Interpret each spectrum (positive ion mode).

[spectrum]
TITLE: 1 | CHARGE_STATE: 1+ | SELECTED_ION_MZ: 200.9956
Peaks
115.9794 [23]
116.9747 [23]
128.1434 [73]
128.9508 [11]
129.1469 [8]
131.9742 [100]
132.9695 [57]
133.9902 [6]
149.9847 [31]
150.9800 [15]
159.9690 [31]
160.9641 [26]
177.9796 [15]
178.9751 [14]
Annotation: Reads as inorganic or metal-containing ion. RT = 7.1 min

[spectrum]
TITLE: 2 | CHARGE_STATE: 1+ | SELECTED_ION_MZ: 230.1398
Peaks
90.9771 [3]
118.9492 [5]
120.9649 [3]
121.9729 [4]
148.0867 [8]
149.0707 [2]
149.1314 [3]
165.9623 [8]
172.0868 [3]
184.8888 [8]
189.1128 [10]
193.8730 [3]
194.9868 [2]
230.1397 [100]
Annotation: Tentative composition C12H16N5+. This spectrum alone may not be enough to confirm it. RT = 7.1 min

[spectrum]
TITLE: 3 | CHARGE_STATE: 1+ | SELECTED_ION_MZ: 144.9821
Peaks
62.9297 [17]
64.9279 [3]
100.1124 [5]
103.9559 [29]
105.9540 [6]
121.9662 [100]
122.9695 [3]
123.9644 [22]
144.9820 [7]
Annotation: Reads as inorganic or metal-containing ion. RT = 7.1 min

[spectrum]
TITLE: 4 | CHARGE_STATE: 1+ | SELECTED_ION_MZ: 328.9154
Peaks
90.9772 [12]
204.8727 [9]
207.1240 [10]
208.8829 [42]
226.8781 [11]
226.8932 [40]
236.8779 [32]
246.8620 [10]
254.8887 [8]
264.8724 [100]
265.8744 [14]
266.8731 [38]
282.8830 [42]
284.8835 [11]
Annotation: Reads as inorganic or metal-containing ion. RT = 7.2 min

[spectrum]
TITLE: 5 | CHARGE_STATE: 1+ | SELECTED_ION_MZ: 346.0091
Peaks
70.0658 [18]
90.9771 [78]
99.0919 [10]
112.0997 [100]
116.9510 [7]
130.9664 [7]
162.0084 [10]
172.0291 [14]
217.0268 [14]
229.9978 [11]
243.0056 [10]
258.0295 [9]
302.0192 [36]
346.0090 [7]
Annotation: Mass differences fit CO2 to 302.0192. Low-mass fragments fit 99.0919 C5H11N2+. Formula: undetermined. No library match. RT = 7.2 min

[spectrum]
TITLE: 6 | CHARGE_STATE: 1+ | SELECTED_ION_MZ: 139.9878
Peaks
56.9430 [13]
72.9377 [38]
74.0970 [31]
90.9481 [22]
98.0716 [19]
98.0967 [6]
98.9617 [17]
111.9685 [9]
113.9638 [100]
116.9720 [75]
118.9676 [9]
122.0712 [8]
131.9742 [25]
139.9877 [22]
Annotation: Reads as inorganic or metal-containing ion. RT = 7.2 min

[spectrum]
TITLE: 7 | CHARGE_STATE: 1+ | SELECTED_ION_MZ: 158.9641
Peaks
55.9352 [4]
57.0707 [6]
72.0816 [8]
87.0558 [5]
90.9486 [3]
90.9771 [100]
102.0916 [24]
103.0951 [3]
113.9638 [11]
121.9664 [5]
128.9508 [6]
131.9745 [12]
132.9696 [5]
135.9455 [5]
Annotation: Reads as inorganic or metal-containing ion. RT = 7.2 min

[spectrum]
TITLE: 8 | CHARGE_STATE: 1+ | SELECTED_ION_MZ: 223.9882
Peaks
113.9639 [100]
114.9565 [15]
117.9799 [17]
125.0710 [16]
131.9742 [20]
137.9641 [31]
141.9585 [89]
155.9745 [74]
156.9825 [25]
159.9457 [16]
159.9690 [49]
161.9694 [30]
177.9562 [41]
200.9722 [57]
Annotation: Reads as inorganic or metal-containing ion. RT = 7.2 min

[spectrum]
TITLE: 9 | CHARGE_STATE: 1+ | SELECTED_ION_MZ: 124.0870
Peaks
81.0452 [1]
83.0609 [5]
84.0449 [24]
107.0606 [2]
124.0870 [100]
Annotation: Tentative composition C6H10N3+. RT = 7.2 min

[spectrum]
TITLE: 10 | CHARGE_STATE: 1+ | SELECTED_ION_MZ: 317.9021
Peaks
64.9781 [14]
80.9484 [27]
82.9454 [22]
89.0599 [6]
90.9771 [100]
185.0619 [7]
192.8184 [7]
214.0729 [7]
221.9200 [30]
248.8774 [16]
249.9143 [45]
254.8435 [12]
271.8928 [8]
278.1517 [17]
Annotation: Reads as inorganic or metal-containing ion. RT = 7.2 min

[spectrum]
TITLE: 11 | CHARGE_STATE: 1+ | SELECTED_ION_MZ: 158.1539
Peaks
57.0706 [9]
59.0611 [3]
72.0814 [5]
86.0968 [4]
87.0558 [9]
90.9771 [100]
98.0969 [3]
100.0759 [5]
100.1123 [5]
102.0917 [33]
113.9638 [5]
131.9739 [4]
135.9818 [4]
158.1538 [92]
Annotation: The ion is C9H20NO+. A better scan would help confirm this. RT = 7.2 min

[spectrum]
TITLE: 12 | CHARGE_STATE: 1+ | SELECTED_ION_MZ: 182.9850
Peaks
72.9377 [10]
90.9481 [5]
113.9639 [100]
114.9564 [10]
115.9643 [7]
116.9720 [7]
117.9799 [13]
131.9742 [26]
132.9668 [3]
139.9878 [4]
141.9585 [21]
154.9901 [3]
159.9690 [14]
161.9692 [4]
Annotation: Reads as inorganic or metal-containing ion. RT = 7.2 min

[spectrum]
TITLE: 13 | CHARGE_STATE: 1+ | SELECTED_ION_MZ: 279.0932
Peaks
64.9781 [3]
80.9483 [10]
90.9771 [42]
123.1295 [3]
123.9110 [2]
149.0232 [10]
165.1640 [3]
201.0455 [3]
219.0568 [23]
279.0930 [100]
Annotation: The ion is C18H16OP+. A better scan would help confirm this. RT = 7.3 min

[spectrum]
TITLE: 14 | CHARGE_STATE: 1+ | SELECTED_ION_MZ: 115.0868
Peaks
55.0550 [14] "C4H7+ (loss of CH4N2O)"
56.0503 [29] "C3H6N+ (loss of C2H5NO)"
59.0611 [21] "C2H7N2+ (loss of C3H4O)"
60.0563 [15]
70.0658 [65] "C4H8N+ (loss of CH3NO)"
72.0562 [42]
72.0814 [89] "C4H10N+ (loss of HNCO)"
73.0766 [100] "C3H9N2+ (loss of C2H2O)"
74.0606 [16] "C3H8NO+ (loss of C2H3N)"
74.0970 [91]
97.0763 [15] "C5H9N2+ (loss of H2O)"
98.0716 [35]
98.0967 [76]
115.0866 [16] "C5H11N2O+ (precursor)"
Annotation: Likely formula C5H10N2O ([M+H]+, ion C5H11N2O+). RT = 7.3 min

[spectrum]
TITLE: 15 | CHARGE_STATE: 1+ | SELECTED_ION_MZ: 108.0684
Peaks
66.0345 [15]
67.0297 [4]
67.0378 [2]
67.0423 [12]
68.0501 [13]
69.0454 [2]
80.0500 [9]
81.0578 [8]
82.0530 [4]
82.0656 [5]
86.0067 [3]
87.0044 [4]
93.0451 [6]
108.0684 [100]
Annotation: Mass differences fit HCN to 81.0578. Low-mass fragments fit 93.0451 C5H5N2+, 80.0500 C5H6N+. Formula: undetermined. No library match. RT = 7.3 min

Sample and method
Species: Homo sapiens
Instrument: Q Exactive
Sample metadata: material: blood plasma
Dataset: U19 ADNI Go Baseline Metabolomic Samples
Keywords: plasma
MassIVE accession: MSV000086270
